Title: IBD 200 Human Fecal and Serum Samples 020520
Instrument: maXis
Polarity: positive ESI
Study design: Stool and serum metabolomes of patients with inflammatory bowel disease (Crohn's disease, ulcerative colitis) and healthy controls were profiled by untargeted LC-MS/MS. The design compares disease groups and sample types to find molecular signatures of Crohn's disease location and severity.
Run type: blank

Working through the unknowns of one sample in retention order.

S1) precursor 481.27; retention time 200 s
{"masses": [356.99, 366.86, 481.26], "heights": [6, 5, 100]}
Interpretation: Tentative composition C20H42NaO11+. Another ion of the same compound would help confirm this.

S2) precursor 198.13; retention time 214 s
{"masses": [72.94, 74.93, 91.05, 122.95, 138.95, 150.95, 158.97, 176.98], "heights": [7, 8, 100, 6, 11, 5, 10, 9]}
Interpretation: The ion is C14H16N+. This scan alone may not settle the call.

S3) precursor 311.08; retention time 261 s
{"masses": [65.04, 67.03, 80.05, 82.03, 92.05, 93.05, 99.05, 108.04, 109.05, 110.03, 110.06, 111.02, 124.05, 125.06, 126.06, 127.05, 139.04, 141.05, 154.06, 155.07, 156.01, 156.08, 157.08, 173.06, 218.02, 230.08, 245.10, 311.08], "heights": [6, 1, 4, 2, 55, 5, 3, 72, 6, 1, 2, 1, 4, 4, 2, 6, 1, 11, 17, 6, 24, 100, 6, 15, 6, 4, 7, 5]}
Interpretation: Tentatively Sulfadimethoxine, COc1cc(NS(=O)(=O)c2ccc(N)cc2)nc(OC)n1 (C12H14N4O4S, [M+H]+). This scan alone may not settle the call.
Ranked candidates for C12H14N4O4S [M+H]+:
  Sulfadimethoxine, COc1cc(NS(=O)(=O)c2ccc(N)cc2)nc(OC)n1 60%
  Sulfadoxine, COc1ncnc(NS(=O)(=O)c2ccc(N)cc2)c1OC 6%
  sulphamoprine, COc1cc(OC)nc(NS(=O)(=O)c2ccc(N)cc2)n1 5%
  none of these 29%

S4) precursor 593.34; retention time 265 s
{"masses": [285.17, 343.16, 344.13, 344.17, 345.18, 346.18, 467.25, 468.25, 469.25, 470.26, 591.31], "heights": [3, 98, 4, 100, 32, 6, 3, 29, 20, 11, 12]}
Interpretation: Ion C33H45N4O6+, likely [M+H]+ of C33H44N4O6; structure open. Class: Tetrapyrroles and derivatives.
Ranked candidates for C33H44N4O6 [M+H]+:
  CCC1=C(C)C(=O)NC1CC1=NC(=Cc2[nH]c(CC3NC(=O)C(CC)C3C)c(C)c2CCC(=O)O)C(CCC(=O)O)=C1C (in silico) 12%
  CCC=C(C)C(Cc1[nH]c(C=C2N=C(CC3NC(=O)C(C)=C3CC)C(C)=C2CCC(=O)O)c(CCC(=O)O)c1C)NC=O 4%
  none of these 84%

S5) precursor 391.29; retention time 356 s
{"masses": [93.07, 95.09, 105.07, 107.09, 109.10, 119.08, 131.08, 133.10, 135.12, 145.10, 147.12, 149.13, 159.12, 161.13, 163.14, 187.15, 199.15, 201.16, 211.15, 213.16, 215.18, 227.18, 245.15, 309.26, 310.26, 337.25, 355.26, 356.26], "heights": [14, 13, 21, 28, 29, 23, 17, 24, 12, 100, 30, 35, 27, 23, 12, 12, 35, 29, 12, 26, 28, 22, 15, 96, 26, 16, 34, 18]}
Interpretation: Tentatively 12-Ketolithocholic acid, CC(CCC(=O)O)C1CCC2C3CCC4CC(O)CCC4(C)C3CC(=O)C12C (C24H38O4, [M+H]+). Class: Steroids and steroid derivatives.
Ranked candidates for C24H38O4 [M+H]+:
  12-Ketolithocholic acid, CC(CCC(=O)O)C1CCC2C3CCC4CC(O)CCC4(C)C3CC(=O)C12C 55%
  CC(CC(O)C(=O)O)C1CCC2C3CCC4CCCCC4(C)C3CC(=O)C12C 5%
  7beta-Hydroxy-12-oxo-5beta-cholan-24-oic Acid, CC(CCC(=O)O)C1CCC2C3C(O)CC4CCCCC4(C)C3CC(=O)C12C 4%
  none of these 36%

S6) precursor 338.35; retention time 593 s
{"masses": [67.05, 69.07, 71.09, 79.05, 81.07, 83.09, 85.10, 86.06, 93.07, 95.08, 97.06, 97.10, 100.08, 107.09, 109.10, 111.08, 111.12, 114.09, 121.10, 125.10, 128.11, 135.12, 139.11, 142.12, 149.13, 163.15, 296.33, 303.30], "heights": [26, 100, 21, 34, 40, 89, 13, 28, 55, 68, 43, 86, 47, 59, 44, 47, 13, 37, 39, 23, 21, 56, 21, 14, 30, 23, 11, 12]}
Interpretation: A weak lead: FA 22:1 amide, C22H43NO, [M+H]+.

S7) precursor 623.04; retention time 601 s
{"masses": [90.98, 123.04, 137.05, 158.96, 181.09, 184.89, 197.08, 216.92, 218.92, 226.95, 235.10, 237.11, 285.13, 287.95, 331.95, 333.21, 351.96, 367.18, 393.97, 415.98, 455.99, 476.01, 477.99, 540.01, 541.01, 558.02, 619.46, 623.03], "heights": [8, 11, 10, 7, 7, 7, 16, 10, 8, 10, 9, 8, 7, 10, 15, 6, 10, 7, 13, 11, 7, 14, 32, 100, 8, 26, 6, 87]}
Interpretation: Likely inorganic or metal-containing ion. This scan alone may not settle the call.

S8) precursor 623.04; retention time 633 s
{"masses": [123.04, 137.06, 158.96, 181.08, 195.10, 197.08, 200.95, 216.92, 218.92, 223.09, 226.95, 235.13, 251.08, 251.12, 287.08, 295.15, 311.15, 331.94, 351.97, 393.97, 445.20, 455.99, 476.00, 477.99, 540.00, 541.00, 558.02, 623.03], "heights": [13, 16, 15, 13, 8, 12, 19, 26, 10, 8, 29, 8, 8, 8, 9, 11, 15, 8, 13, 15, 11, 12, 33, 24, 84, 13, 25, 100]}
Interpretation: Likely inorganic or metal-containing ion. This scan alone may not settle the call.

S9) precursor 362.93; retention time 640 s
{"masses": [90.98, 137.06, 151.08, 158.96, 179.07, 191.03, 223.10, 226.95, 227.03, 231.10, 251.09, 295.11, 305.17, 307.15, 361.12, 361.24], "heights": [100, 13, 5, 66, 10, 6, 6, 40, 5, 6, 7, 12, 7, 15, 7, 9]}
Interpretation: Likely inorganic or metal-containing ion.

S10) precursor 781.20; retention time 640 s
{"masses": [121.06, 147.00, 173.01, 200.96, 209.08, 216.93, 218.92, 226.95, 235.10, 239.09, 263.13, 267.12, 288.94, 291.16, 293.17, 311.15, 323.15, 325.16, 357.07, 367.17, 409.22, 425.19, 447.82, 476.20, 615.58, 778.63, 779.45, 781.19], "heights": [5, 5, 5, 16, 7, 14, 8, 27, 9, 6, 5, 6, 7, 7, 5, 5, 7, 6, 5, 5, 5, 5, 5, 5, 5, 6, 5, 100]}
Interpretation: Likely siloxane background ion. This scan alone may not settle the call.

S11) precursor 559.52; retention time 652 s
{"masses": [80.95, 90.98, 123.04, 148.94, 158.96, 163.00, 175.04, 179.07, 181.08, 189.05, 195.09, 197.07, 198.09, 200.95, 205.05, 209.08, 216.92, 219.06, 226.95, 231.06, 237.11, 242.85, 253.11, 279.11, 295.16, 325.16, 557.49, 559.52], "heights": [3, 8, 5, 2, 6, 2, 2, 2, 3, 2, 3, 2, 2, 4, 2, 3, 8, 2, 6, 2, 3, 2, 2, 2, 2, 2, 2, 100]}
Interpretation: Likely inorganic or metal-containing ion. This scan alone may not settle the call.

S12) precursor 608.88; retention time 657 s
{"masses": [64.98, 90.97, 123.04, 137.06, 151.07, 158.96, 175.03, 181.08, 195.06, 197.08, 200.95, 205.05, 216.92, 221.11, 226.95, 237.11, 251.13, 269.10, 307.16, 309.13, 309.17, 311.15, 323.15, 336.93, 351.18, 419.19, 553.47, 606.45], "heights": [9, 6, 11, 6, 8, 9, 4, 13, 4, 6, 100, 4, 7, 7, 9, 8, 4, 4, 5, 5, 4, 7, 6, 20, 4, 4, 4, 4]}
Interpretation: Likely inorganic or metal-containing ion. This scan alone may not settle the call.

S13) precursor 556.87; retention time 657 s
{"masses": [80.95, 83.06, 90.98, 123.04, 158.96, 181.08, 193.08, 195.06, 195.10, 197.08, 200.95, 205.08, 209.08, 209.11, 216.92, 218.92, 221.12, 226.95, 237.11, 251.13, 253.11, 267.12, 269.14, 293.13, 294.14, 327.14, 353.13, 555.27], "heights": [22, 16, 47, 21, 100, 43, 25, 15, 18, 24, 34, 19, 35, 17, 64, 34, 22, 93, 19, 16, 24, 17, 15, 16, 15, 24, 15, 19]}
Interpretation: Likely inorganic or metal-containing ion. This scan alone may not settle the call.

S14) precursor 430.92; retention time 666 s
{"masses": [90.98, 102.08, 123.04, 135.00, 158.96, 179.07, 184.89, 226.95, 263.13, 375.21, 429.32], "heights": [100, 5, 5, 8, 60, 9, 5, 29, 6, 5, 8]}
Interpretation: Reads as salt cluster ion (C6H6O12Na7+).

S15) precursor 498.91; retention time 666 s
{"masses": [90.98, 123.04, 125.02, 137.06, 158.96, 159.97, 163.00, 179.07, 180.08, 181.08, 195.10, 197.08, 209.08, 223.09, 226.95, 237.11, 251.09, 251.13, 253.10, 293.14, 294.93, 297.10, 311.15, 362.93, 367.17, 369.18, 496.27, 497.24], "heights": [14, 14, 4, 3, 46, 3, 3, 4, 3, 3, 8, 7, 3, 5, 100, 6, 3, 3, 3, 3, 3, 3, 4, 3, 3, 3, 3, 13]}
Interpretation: Reads as salt cluster ion (C7H7O14Na8+).

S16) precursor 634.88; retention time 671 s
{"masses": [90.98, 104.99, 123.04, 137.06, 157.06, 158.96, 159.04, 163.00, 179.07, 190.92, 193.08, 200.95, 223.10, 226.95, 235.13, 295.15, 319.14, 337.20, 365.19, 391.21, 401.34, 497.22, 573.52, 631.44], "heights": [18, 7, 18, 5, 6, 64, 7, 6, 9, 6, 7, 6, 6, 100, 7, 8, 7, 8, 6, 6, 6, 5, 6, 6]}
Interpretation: Likely inorganic or metal-containing ion. This scan alone may not settle the call.

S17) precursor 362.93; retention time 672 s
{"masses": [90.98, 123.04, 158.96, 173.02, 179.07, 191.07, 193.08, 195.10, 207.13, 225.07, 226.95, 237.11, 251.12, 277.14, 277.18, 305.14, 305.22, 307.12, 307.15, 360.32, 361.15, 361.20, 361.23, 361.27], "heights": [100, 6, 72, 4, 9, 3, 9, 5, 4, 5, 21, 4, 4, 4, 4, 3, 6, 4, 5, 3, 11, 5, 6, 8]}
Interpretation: Likely inorganic or metal-containing ion.

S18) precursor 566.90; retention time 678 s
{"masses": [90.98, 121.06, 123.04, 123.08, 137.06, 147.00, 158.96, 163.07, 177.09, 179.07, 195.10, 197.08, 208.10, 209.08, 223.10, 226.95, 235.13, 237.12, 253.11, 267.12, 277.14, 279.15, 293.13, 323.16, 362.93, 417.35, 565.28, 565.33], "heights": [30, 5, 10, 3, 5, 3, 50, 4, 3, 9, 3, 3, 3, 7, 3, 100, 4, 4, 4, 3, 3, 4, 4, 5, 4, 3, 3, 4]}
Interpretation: Likely inorganic or metal-containing ion.

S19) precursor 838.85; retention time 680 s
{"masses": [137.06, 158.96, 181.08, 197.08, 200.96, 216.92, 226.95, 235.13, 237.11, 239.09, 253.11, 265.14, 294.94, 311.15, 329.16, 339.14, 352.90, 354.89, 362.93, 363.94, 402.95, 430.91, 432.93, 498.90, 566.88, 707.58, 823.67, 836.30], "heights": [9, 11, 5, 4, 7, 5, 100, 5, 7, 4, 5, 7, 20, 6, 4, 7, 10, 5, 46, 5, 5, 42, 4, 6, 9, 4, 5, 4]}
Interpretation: Reads as salt cluster ion (C12H8O20F6Na11+).
